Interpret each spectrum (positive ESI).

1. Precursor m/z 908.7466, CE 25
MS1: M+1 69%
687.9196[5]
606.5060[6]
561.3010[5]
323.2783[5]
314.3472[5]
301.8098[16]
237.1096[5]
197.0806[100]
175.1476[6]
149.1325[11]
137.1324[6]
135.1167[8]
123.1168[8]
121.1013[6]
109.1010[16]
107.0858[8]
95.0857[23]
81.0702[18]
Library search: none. No confident formula. Small ions: 149.1325 C11H17+, 137.1324 C10H17+, 135.1167 C10H15+, 123.1168 C9H15+, 121.1013 C9H13+, 109.1010 C8H13+, 107.0858 C8H11+, 95.0857 C7H11+, 81.0702 C6H9+. Eluted at 985 s.

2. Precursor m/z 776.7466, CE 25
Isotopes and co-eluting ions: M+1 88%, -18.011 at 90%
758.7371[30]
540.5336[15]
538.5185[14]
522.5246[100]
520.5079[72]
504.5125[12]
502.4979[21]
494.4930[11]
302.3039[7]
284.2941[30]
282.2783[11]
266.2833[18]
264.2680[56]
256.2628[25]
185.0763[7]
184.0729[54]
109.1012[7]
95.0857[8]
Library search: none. No confident formula. Precursor loses H2O to 758.7371. Small ions: 109.1012 C8H13+, 95.0857 C7H11+. Eluted at 986 s.

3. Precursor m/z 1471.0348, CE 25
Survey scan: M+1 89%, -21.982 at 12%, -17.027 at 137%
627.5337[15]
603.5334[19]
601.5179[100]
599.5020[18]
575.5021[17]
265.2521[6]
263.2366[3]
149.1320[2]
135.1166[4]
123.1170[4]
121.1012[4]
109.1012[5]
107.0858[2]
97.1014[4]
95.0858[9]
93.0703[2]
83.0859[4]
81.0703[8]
The ion is C81H150NO17P2+. Much of the strong signal is not assigned to this ion. Eluted at 991 s.

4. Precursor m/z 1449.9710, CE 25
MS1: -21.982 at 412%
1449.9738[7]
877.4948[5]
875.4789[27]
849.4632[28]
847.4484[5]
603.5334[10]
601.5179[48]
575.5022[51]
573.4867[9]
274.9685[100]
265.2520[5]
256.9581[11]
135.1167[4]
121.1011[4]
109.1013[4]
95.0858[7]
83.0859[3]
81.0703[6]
Tentative composition C79H144NaO17P2+. Much of the strong signal is not assigned to this ion. Eluted at 987 s.

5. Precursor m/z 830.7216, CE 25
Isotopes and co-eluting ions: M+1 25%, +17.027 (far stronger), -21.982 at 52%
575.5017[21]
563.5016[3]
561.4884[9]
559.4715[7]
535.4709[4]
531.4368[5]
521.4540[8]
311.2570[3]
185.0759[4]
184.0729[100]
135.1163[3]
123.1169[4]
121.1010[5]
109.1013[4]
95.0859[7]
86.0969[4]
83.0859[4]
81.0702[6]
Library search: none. No confident formula. Small ions: 121.1010 C9H13+, 95.0859 C7H11+, 81.0702 C6H9+. Eluted at 992 s.

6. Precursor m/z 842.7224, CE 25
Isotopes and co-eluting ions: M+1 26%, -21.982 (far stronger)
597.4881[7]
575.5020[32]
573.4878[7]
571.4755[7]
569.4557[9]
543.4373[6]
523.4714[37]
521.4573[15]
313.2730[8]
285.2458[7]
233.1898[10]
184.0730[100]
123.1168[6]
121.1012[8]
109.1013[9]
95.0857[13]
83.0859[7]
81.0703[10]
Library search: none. No confident formula. Small ions: 123.1168 C9H15+, 121.1012 C9H13+, 109.1013 C8H13+, 95.0857 C7H11+, 83.0859 C6H11+, 81.0703 C6H9+. Eluted at 987 s.

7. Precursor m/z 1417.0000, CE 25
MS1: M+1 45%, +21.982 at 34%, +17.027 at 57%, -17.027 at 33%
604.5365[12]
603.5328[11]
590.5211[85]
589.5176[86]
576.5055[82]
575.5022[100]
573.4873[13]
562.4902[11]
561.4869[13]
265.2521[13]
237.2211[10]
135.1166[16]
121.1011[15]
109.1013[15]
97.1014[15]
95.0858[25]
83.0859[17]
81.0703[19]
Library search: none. No confident formula. Small ions: 135.1166 C10H15+, 121.1011 C9H13+, 109.1013 C8H13+, 97.1014 C7H13+, 95.0858 C7H11+, 83.0859 C6H11+, 81.0703 C6H9+. Eluted at 989 s.

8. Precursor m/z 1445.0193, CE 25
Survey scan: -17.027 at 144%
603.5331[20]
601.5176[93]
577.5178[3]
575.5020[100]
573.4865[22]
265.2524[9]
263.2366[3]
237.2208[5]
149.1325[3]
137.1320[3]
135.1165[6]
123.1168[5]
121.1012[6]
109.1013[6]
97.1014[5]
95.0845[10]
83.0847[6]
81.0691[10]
The ion is C79H148NO17P2+. Much of the strong signal is not assigned to this ion. Eluted at 989 s.

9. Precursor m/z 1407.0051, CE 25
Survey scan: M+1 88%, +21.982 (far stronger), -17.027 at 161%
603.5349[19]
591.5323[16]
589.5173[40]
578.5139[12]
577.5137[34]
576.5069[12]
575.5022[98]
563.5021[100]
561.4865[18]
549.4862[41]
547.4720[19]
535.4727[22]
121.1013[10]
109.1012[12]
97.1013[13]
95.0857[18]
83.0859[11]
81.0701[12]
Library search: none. No confident formula. Small ions: 121.1013 C9H13+, 109.1012 C8H13+, 97.1013 C7H13+, 95.0857 C7H11+, 83.0859 C6H11+, 81.0701 C6H9+. Eluted at 990 s.

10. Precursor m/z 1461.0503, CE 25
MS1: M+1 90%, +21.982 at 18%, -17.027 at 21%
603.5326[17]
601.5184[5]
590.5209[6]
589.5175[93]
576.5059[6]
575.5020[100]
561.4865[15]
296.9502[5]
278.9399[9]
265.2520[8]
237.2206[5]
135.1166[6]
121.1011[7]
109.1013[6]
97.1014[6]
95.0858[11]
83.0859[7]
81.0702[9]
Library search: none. No confident formula. Small ions: 135.1166 C10H15+, 121.1011 C9H13+, 109.1013 C8H13+, 97.1014 C7H13+, 95.0858 C7H11+, 83.0859 C6H11+, 81.0702 C6H9+. Eluted at 991 s.

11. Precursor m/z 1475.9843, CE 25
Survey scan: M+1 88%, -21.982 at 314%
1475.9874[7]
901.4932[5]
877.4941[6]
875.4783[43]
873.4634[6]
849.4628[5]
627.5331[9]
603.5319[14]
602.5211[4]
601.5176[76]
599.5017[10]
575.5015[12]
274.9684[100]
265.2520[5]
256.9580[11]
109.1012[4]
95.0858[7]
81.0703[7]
The ion is C81H146NaO17P2+. Another ion of the same compound would help confirm this. Much of the strong signal is not assigned to this ion. Eluted at 990 s.

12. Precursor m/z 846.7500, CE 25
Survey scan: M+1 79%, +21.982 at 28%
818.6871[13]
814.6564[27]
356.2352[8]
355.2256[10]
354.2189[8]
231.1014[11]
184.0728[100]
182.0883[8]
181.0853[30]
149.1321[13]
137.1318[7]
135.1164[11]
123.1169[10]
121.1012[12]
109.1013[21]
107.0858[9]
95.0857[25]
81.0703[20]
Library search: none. No confident formula. Small ions: 149.1321 C11H17+, 135.1164 C10H15+, 123.1169 C9H15+, 121.1012 C9H13+, 109.1013 C8H13+, 107.0858 C8H11+, 95.0857 C7H11+, 81.0703 C6H9+. Eluted at 987 s.

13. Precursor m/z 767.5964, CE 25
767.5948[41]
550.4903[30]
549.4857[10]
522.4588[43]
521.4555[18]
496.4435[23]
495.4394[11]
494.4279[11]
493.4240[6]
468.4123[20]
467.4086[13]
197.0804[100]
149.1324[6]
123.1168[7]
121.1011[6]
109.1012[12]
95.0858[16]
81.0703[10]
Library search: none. No confident formula. Small ions: 149.1324 C11H17+, 123.1168 C9H15+, 121.1011 C9H13+, 109.1012 C8H13+, 95.0858 C7H11+, 81.0703 C6H9+. The spectrum may be mixed. Eluted at 984 s.

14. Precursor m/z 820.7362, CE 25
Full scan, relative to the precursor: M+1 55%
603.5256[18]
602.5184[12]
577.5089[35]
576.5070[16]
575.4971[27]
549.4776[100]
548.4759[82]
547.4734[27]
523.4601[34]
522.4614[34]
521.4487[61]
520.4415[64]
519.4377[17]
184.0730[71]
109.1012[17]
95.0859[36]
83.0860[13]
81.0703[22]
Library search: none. No confident formula. Small ions: 109.1012 C8H13+, 95.0859 C7H11+, 83.0860 C6H11+, 81.0703 C6H9+. Eluted at 990 s.

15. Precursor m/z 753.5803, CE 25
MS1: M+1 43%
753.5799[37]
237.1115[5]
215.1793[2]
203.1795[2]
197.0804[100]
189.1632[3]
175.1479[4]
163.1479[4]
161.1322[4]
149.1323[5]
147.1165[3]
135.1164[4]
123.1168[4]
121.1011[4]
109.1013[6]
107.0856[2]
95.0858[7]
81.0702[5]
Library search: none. Tentative formulas, best first: C51H77O4+, score 0.63. The first would be C51H76O4 as [M+H]+. Under C51H77O4+: fragments: 237.1115 C13H17O4+, 197.0804 C10H13O4+, 163.1479 C12H19+, 161.1322 C12H17+, 149.1323 C11H17+, 123.1168 C9H15+, 121.1011 C9H13+, 109.1013 C8H13+, 95.0858 C7H11+, 81.0702 C6H9+. Eluted at 985 s.

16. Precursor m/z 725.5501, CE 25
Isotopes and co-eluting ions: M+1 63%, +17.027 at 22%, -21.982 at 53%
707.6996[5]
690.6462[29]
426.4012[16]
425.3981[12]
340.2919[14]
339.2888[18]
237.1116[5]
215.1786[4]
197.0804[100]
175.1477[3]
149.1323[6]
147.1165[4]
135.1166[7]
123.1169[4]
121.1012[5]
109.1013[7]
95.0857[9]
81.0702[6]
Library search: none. No confident formula. Small ions: 149.1323 C11H17+, 135.1166 C10H15+, 109.1013 C8H13+, 95.0857 C7H11+, 81.0702 C6H9+. Eluted at 985 s.

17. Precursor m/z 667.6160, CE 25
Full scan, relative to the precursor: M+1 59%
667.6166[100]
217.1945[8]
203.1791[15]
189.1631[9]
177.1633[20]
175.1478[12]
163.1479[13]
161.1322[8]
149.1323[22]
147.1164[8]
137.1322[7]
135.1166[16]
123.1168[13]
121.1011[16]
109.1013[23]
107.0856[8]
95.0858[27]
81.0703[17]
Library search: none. Tentative formulas, best first: C49H79+, score 0.64. The first would be C49H78 as [M+H]+. Under C49H79+: fragment formulas: 217.1945 C16H25+, 203.1791 C15H23+, 189.1631 C14H21+, 177.1633 C13H21+, 175.1478 C13H19+, 163.1479 C12H19+, 161.1322 C12H17+, 149.1323 C11H17+, 147.1164 C11H15+, 137.1322 C10H17+, 135.1166 C10H15+, 123.1168 C9H15+, 121.1011 C9H13+, 109.1013 C8H13+, 107.0856 C8H11+, 95.0858 C7H11+, 81.0703 C6H9+. Eluted at 984 s.

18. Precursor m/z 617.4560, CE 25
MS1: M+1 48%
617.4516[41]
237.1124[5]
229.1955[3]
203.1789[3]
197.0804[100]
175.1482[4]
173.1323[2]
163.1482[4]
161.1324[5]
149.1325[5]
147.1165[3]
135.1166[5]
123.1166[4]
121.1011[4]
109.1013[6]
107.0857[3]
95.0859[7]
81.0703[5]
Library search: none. Tentative formulas, best first: C41H61O4+, score 0.49. Small ions: 161.1324 C12H17+, 149.1325 C11H17+, 109.1013 C8H13+, 95.0859 C7H11+. Eluted at 985 s.

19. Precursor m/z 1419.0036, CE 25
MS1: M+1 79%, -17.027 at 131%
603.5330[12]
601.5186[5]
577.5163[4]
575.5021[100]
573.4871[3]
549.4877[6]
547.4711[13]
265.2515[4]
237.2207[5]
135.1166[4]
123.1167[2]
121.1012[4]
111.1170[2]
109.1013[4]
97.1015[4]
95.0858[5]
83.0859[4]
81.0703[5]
The ion is C77H146NO17P2+. Much of the strong signal is not assigned to this ion. Eluted at 985 s.

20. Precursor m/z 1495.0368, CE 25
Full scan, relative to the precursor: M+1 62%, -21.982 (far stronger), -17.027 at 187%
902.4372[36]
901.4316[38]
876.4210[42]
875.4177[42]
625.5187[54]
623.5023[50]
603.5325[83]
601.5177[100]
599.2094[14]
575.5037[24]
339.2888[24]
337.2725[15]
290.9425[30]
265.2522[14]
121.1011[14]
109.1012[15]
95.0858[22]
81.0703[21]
Tentative composition C83H150NO17P2+. A better scan would help confirm this. Much of the strong signal is not assigned to this ion. Eluted at 987 s.

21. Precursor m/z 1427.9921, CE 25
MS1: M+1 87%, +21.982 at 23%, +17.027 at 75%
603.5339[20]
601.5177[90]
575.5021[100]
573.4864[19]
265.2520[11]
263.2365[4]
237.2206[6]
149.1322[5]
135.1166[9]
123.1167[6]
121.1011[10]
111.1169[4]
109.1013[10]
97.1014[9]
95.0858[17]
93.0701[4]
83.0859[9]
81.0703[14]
The ion is C79H145O17P2+. Much of the strong signal is not assigned to this ion. Eluted at 988 s.

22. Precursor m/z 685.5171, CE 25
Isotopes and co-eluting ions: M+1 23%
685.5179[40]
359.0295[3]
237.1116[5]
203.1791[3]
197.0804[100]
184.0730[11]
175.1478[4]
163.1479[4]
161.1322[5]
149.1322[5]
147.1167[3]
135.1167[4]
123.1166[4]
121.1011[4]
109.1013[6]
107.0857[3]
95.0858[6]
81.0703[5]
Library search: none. Tentative formulas, best first: C46H69O4+, score 0.76. The first would be C46H68O4 as [M+H]+. Under C46H69O4+: assigned ions: 237.1116 C13H17O4+, 197.0804 C10H13O4+, 161.1322 C12H17+, 149.1322 C11H17+, 135.1167 C10H15+, 109.1013 C8H13+, 95.0858 C7H11+, 81.0703 C6H9+. Eluted at 984 s.

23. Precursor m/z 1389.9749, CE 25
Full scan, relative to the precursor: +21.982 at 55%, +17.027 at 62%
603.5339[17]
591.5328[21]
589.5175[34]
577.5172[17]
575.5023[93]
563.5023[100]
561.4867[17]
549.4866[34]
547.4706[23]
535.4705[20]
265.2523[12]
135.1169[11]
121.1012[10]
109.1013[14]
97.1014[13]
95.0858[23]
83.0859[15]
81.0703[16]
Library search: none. No confident formula. Small ions: 135.1169 C10H15+, 121.1012 C9H13+, 109.1013 C8H13+, 97.1014 C7H13+, 95.0858 C7H11+, 83.0859 C6H11+, 81.0703 C6H9+. Eluted at 990 s.

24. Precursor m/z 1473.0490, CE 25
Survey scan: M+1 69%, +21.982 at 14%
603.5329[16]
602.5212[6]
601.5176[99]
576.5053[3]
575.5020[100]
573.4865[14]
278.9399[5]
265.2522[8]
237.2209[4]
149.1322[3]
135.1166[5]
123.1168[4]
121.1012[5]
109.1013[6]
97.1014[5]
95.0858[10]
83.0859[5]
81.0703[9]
Tentative composition C81H152NO17P2+. Another ion of the same compound would help confirm this. Much of the strong signal is not assigned to this ion. Eluted at 984 s.

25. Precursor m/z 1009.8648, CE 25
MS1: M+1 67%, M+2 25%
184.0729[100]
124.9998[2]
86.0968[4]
Tentative composition C60H118N2O7P+. (p = 0.83). Eluted at 989 s.
Fragment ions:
  184.0729 C5H15NO4P+
  86.0968 C5H12N+

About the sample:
Organism or sample type: Homo sapiens
Acquired on: ABI Sciex 6600 TripleTOF
Material: Cultured cells
Strain: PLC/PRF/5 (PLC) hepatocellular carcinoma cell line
Genotype: circLARP2 knockout
Sample metadata: chromatography: HILIC; ACQUITY UPLC BEH Amide (100 x 2.1mm,1.7um)
Data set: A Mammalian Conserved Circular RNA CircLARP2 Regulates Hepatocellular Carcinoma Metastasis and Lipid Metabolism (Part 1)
